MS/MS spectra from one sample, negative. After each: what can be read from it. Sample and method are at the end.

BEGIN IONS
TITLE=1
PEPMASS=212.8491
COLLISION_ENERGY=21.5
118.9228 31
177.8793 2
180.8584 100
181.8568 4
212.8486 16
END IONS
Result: Reads as inorganic or metal-containing ion. The spectrum may be mixed. It comes off at 33.4 min.

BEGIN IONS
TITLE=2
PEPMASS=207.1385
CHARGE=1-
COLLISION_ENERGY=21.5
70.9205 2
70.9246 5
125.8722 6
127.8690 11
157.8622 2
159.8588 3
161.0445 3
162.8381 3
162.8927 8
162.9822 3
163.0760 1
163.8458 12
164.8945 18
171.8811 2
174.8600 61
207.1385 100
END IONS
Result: Reads as inorganic or metal-containing ion. The spectrum may be mixed. It comes off at 33.4 min.

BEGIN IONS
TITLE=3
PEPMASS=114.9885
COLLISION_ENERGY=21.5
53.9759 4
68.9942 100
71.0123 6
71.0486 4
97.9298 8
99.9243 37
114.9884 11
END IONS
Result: Reads as inorganic or metal-containing ion. This scan alone may not settle the call. It comes off at 33.4 min.

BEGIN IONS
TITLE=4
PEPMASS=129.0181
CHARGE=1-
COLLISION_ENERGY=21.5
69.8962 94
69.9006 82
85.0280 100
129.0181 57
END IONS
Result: Reads as inorganic or metal-containing ion. The spectrum may be mixed. It comes off at 33.4 min.

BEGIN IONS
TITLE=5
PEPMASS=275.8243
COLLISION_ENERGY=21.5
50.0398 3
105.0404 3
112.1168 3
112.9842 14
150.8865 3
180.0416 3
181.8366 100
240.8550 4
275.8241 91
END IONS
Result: Reads as inorganic or metal-containing ion. This scan alone may not settle the call. It comes off at 33.4 min.

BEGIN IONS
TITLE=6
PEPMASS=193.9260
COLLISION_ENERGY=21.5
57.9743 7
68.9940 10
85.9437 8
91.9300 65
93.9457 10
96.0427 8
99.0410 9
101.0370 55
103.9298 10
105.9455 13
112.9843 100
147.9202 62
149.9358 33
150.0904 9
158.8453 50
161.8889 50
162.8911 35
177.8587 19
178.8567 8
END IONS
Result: Reads as inorganic or metal-containing ion. The spectrum may be mixed. It comes off at 33.4 min.

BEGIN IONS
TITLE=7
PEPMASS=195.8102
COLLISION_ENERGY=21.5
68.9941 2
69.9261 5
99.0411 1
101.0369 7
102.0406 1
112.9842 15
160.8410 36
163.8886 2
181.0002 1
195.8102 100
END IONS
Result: Reads as inorganic or metal-containing ion. It comes off at 33.4 min.

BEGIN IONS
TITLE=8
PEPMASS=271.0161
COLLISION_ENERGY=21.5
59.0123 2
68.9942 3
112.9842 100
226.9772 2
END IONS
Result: Reads as inorganic or metal-containing ion. This scan alone may not settle the call. It comes off at 33.4 min.

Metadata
Source: Solanum lycopersicum
Mass spectrometer: Thermo Q Exactive Plus Orbitrap
Preparation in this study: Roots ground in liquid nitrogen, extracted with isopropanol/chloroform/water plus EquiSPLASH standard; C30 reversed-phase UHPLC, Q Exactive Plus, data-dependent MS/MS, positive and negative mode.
Method: C30 reversed phase, negative mode
Strain: Moneymaker
Treatment: hypoxia (48 h waterlogging)
Extract: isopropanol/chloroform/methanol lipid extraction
Material: roots
Study: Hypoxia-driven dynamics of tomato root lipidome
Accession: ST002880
